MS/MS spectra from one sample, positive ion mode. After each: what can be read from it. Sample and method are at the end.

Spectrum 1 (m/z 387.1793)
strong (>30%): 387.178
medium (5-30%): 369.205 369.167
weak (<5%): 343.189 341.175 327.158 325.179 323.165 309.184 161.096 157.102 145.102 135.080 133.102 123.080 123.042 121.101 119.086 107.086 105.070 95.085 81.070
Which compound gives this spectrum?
Tentative composition C20H28NaO6+. A better scan would help confirm this. Estimated probability 0.77. Eluted at 502 s.
Fragment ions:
  387.178 precursor
  369.167 C20H26NaO5+ (H2O lost)
  343.189 C19H28NaO4+ (CO2 lost)
  327.158 C18H24NaO4+ (C2H4O2 lost)
  325.179 C19H26NaO3+ (CH2O3 lost)
  161.096 C11H13O+
  157.102 C12H13+
  145.102 C11H13+
  135.080 C9H11O+
  133.102 C10H13+
  123.042 C5H8NaO2+
  121.101 C9H13+
  119.086 C9H11+
  107.086 C8H11+
  105.070 C8H9+
  95.085 C7H11+
  81.070 C6H9+

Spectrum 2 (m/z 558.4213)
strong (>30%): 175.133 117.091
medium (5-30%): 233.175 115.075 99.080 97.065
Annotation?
[M+NH4]+ of C27H56O10; best candidate, uncertain: PPG (9), CC(O)COC(C)COC(C)COC(C)COC(C)COC(C)COC(C)COC(C)COC(C)CO. Likely class: Organooxygen compounds. Estimated probability 0.66. Eluted at 508 s.
Fragment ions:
  233.175 C12H25O4+
  175.133 C9H19O3+
  117.091 C6H13O2+
  115.075 C6H11O2+
  99.080 C6H11O+
  97.065 C6H9O+
Structure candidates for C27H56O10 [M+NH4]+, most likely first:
  PPG (9), CC(O)COC(C)COC(C)COC(C)COC(C)COC(C)COC(C)COC(C)COC(C)CO, p=0.66
  not listed, p=0.34

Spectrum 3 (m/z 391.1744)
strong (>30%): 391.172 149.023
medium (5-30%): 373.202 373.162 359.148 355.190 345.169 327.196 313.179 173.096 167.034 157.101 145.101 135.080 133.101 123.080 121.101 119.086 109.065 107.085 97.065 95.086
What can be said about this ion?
Tentative formulas, best first: C21H27O7+ 0.84. The first would be C21H26O7 as [M+H]+. Under C21H27O7+: main product ions: 359.148 C20H23O6+, 345.169 C20H25O5+, 313.179 C20H25O3+, 173.096 C12H13O+, 167.034 C8H7O4+, 157.101 C12H13+, 149.023 C8H5O3+, 145.101 C11H13+, 135.080 C9H11O+, 133.101 C10H13+, 121.101 C9H13+, 119.086 C9H11+, 109.065 C7H9O+, 107.085 C8H11+, 97.065 C6H9O+, 95.086 C7H11+. Eluted at 509 s.

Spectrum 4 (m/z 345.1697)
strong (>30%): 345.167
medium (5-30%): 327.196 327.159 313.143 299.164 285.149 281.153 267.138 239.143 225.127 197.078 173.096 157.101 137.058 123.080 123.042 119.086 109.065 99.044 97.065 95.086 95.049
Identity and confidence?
Neutral losses: H2O to 327.159, CH2O2 to 299.164, C2H4O2 to 285.149, CH2O2 + H2O to 281.153. Small ions: 157.101 C12H13+, 119.086 C9H11+, 109.065 C7H9O+, 99.044 C5H7O2+, 97.065 C6H9O+, 95.086 C7H11+, 95.049 C6H7O+. Eluted at 519 s.

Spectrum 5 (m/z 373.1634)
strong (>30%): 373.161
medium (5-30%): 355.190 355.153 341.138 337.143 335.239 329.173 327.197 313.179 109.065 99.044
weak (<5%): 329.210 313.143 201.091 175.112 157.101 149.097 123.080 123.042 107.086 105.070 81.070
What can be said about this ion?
Tentative composition C19H26NaO6+. Another ion of the same compound would help confirm this. Estimated probability 0.82. Eluted at 520 s.
Fragment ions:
  373.161 precursor
  355.153 C19H24NaO5+ (H2O lost)
  329.173 C18H26NaO4+ (CO2 lost)
  313.143 C19H21O4+ (H5NaO2 lost)
  201.091 C13H13O2+
  175.112 C12H15O+
  157.101 C12H13+
  149.097 C10H13O+
  123.042 C5H8NaO2+
  109.065 C7H9O+
  107.086 C8H11+
  105.070 C8H9+
  99.044 C5H7O2+
  81.070 C6H9+

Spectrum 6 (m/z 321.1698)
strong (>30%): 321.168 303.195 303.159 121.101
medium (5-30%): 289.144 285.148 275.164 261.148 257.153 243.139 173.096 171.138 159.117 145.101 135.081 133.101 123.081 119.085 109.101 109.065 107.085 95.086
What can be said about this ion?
Likely formula C18H24O5 ([M+H]+, ion C18H25O5+). Estimated probability 0.89. Eluted at 525 s.
Fragment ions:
  321.168 precursor
  303.159 C18H23O4+ (H2O lost)
  289.144 C17H21O4+ (CH4O lost)
  285.148 C18H21O3+ (2 H2O lost)
  275.164 C17H23O3+ (CH2O2 lost)
  261.148 C16H21O3+ (C2H4O2 lost)
  257.153 C17H21O2+ (CH2O2 + H2O lost)
  243.139 C16H19O2+ (C2H6O3 lost)
  173.096 C12H13O+
  171.138 C10H19O2+
  159.117 C12H15+
  145.101 C11H13+
  135.081 C9H11O+
  133.101 C10H13+
  121.101 C9H13+
  119.085 C9H11+
  109.101 C8H13+
  109.065 C7H9O+
  107.085 C8H11+
  95.086 C7H11+

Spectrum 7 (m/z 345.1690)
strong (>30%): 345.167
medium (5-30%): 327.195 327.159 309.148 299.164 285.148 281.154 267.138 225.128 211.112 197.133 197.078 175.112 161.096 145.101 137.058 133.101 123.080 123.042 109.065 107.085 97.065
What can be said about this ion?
Neutral losses: H2O to 327.159, 2 H2O to 309.148, CH2O2 to 299.164, C2H4O2 to 285.148. Small ions: 145.101 C11H13+, 133.101 C10H13+, 109.065 C7H9O+, 107.085 C8H11+, 97.065 C6H9O+. Eluted at 525 s.

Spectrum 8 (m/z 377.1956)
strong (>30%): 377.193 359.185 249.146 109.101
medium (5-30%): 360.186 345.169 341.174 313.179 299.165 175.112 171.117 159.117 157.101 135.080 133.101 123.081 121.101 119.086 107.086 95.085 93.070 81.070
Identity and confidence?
Neutral losses: H2O to 359.185, CH4O to 345.169, 2 H2O to 341.174, CH2O2 + H2O to 313.179. Small ions: 171.117 C13H15+, 159.117 C12H15+, 157.101 C12H13+, 135.080 C9H11O+, 133.101 C10H13+, 121.101 C9H13+, 119.086 C9H11+, 109.101 C8H13+, 107.086 C8H11+, 95.085 C7H11+, 93.070 C7H9+, 81.070 C6H9+. Eluted at 527 s.

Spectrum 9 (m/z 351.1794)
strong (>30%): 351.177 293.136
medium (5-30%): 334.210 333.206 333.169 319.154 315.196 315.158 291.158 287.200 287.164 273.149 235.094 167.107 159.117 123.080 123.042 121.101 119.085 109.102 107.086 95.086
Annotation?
Neutral losses: H2O to 333.169, CH4O to 319.154, 2 H2O to 315.158, C2H4O2 to 291.158. Small ions: 167.107 C10H15O2+, 159.117 C12H15+, 121.101 C9H13+, 119.085 C9H11+, 109.102 C8H13+, 107.086 C8H11+, 95.086 C7H11+. Eluted at 527 s.

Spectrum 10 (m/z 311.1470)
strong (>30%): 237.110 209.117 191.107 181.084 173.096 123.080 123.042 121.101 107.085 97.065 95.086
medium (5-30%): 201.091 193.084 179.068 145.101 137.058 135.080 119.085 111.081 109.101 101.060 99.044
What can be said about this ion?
Tentative composition C14H24NaO6+. Estimated probability 0.56. Eluted at 531 s.
Fragment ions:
  237.110 C11H18NaO4+ (C3H6O2 lost)
  209.117 C12H17O3+
  201.091 C13H13O2+
  193.084 C9H14NaO3+
  191.107 C12H15O2+
  181.084 C8H14NaO3+
  179.068 C8H12NaO3+
  173.096 C12H13O+
  145.101 C11H13+
  137.058 C6H10NaO2+
  135.080 C9H11O+
  123.042 C5H8NaO2+
  121.101 C9H13+
  119.085 C9H11+
  111.081 C7H11O+
  109.101 C8H13+
  107.085 C8H11+
  101.060 C5H9O2+
  99.044 C5H7O2+
  97.065 C6H9O+
  95.086 C7H11+

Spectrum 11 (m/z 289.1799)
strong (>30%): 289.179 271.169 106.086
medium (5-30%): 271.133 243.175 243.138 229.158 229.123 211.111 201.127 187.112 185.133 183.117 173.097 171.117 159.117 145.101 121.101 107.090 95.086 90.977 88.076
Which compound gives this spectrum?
Composition C18H25O3+; not identified further. Estimated probability 0.98. Eluted at 537 s.
Fragment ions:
  289.179 precursor
  271.169 C18H23O2+ (H2O lost)
  243.175 C17H23O+ (CH2O2 lost)
  243.138 C16H19O2+ (C2H6O lost)
  229.158 C16H21O+ (C2H4O2 lost)
  229.123 C15H17O2+ (C3H8O lost)
  211.111 C15H15O+ (C3H10O2 lost)
  201.127 C14H17O+ (C4H8O2 lost)
  187.112 C13H15O+
  185.133 C14H17+
  183.117 C14H15+
  173.097 C12H13O+
  171.117 C13H15+
  159.117 C12H15+
  145.101 C11H13+
  121.101 C9H13+
  95.086 C7H11+

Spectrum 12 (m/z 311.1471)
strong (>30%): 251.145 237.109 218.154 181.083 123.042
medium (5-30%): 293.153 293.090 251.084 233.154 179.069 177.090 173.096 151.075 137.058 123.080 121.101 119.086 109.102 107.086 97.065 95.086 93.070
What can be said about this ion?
Tentative composition C14H24NaO6+. A better scan would help confirm this. Estimated probability 0.86. Eluted at 539 s.
Fragment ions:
  237.109 C11H18NaO4+ (C3H6O2 lost)
  181.083 C8H14NaO3+
  179.069 C8H12NaO3+
  177.090 C11H13O2+
  173.096 C12H13O+
  151.075 C9H11O2+
  137.058 C6H10NaO2+
  123.042 C5H8NaO2+
  121.101 C9H13+
  119.086 C9H11+
  109.102 C8H13+
  107.086 C8H11+
  97.065 C6H9O+
  95.086 C7H11+
  93.070 C7H9+

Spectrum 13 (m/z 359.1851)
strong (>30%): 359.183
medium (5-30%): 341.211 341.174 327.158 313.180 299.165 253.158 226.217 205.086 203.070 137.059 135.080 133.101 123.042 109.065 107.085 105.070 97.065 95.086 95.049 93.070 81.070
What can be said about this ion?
Neutral losses: H2O to 341.174, CH4O to 327.158, CH2O2 to 313.180, C2H4O2 to 299.165. Small ions: 135.080 C9H11O+, 133.101 C10H13+, 109.065 C7H9O+, 107.085 C8H11+, 105.070 C8H9+, 97.065 C6H9O+, 95.086 C7H11+, 95.049 C6H7O+, 93.070 C7H9+, 81.070 C6H9+. Eluted at 540 s.

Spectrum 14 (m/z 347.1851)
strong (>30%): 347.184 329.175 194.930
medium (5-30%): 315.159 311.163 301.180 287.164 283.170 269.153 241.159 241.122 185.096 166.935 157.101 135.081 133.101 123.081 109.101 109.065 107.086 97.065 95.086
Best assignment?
Composition C20H27O5+; not identified further. Estimated probability 1.00. Eluted at 542 s.
Fragment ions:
  347.184 precursor
  329.175 C20H25O4+ (H2O lost)
  315.159 C19H23O4+ (CH4O lost)
  311.163 C20H23O3+ (2 H2O lost)
  301.180 C19H25O3+ (CH2O2 lost)
  287.164 C18H23O3+ (C2H4O2 lost)
  283.170 C19H23O2+ (CH2O2 + H2O lost)
  269.153 C18H21O2+ (C2H6O3 lost)
  241.159 C17H21O+
  241.122 C16H17O2+
  185.096 C13H13O+
  157.101 C12H13+
  135.081 C9H11O+
  133.101 C10H13+
  109.101 C8H13+
  109.065 C7H9O+
  107.086 C8H11+
  97.065 C6H9O+
  95.086 C7H11+

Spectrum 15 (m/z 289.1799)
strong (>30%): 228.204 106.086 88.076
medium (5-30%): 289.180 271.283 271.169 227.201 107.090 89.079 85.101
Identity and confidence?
Composition C18H25O3+; not identified further. A better scan would help confirm this. Eluted at 551 s.

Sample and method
Source given for the study: environmental samples
Acquired on: Q Exactive
Study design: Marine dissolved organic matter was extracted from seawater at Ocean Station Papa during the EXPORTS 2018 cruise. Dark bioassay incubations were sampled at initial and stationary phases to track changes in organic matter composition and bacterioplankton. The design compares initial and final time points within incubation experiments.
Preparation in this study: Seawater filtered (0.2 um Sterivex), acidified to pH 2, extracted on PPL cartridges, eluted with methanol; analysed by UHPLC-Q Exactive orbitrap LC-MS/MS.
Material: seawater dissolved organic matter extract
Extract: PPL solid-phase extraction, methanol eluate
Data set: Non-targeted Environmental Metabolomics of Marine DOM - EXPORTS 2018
